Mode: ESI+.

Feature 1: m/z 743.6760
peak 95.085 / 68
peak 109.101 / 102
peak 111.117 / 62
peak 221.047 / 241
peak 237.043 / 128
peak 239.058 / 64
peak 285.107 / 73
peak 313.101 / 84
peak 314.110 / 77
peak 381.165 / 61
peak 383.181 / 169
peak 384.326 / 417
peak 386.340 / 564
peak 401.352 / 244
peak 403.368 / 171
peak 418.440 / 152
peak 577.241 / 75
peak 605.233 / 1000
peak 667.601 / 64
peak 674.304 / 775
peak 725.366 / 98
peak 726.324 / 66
Ion formula probably C49H88N2NaO+. This scan alone may not settle the call. Retention 1986 s.

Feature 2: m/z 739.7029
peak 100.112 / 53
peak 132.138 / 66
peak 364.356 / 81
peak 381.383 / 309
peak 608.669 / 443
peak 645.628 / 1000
Tentative formulas, best first: C49H91N2O2+ (score 0.73, explains 84%). Under C49H91N2O2+: peaks explained: 645.628 C42H81N2O2+, 608.669 C41H86NO+, 381.383 C24H49N2O+, 364.356 C24H46NO+, 132.138 C7H18NO+, 100.112 C6H14N+. Retention 1991 s.

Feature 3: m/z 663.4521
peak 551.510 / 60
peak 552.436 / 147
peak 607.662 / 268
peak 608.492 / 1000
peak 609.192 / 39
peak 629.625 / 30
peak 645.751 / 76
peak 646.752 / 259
Composition C42H64O4P+; not identified further. This scan alone may not settle the call. Much of the strong signal is not assigned to this ion. Retention 1972 s.

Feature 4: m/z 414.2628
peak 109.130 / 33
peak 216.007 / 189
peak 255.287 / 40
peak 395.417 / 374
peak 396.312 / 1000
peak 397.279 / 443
Composition C25H36NO4+; not identified further. This scan alone may not settle the call. Much of the strong signal is not assigned to this ion. Retention 1980 s.

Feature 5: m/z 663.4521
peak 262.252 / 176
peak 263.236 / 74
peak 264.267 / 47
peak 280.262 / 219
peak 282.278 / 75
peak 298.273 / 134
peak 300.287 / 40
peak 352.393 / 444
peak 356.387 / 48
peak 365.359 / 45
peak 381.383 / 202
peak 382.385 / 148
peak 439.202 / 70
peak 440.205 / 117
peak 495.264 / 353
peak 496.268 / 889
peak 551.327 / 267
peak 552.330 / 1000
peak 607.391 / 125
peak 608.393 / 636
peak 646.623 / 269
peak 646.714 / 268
Composition C42H64O4P+; not identified further. Much of the strong signal is not assigned to this ion. Retention 1972 s.

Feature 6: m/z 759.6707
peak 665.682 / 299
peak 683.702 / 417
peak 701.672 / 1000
Tentative formulas, best first: C44H92N2O5P+ (score 0.10, explains 90%). Retention 1979 s.

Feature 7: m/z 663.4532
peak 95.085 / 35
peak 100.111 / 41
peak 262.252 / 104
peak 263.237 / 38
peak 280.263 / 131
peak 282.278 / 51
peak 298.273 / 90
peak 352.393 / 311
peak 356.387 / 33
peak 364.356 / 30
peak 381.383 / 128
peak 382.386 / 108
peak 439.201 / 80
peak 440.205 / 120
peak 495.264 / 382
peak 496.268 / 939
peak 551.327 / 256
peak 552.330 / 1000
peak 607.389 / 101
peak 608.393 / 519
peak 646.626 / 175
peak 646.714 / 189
Composition C42H64O4P+; not identified further. Much of the strong signal is not assigned to this ion. Retention 1992 s.

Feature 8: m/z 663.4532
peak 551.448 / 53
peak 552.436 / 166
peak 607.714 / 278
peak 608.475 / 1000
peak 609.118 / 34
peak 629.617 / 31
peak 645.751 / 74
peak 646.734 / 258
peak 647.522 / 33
Composition C42H64O4P+; not identified further. This scan alone may not settle the call. Retention 1993 s.

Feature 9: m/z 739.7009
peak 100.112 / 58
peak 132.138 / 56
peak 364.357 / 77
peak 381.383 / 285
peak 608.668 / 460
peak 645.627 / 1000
Fragments with one fitting formula: 132.138 C7H18NO+, 100.112 C6H14N+. Tentative formulas, best first: C49H91N2O2+ (score 0.43, explains 83%); C44H91N4O4+ (score 0.10, explains 86%). Retention 1982 s.

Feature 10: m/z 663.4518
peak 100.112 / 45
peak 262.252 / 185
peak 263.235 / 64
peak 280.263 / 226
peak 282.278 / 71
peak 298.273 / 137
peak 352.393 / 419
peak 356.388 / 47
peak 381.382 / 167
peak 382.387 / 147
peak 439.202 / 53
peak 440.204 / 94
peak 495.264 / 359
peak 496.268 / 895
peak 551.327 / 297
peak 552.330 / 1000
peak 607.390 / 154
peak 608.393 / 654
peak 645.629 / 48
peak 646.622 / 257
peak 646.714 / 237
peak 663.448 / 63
Composition C42H64O4P+; not identified further. Much of the strong signal is not assigned to this ion. Retention 1982 s.

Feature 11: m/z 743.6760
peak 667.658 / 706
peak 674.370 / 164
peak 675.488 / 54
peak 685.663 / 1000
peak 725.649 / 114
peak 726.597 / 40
Ion formula probably C49H88N2NaO+. This scan alone may not settle the call. Retention 1987 s.

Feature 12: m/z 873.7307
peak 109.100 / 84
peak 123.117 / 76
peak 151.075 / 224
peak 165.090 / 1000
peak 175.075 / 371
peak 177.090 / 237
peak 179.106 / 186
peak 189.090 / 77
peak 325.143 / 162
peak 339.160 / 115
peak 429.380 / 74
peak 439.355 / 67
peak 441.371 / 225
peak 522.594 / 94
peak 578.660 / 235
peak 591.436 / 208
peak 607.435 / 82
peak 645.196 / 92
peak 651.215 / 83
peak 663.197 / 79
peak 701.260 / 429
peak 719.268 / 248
Fragments with one fitting formula: 123.117 C9H15+, 109.100 C8H13+. Retention 1981 s.

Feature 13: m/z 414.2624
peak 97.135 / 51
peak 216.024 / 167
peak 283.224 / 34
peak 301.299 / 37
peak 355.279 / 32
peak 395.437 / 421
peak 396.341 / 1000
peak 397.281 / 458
Composition C25H36NO4+; not identified further. This scan alone may not settle the call. Much of the strong signal is not assigned to this ion. Retention 1990 s.

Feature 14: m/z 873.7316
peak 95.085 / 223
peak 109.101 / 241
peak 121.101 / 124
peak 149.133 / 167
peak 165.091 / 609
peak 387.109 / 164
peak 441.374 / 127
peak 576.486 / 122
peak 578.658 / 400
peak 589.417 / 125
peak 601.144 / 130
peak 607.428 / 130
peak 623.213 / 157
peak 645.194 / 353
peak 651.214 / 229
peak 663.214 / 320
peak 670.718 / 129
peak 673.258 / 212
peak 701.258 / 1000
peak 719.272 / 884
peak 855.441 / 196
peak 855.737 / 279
Fragments with one fitting formula: 121.101 C9H13+, 109.101 C8H13+, 95.085 C7H11+. Retention 1993 s.

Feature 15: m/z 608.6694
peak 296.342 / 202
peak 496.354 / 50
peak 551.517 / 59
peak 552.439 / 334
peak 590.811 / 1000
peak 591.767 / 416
Reads as inorganic or metal-containing ion. This scan alone may not settle the call. Retention 1993 s.

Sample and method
Source given for the study: soil microbial community
Instrument: LTQ Orbitrap Velos Pro
Sample metadata: treatment: rewetting with water to 19% gravimetric water; time: 30 min after wet-up; method: LC-MS/MS positive mode, reversed-phase lipidomics; material: arid grassland soil
Study: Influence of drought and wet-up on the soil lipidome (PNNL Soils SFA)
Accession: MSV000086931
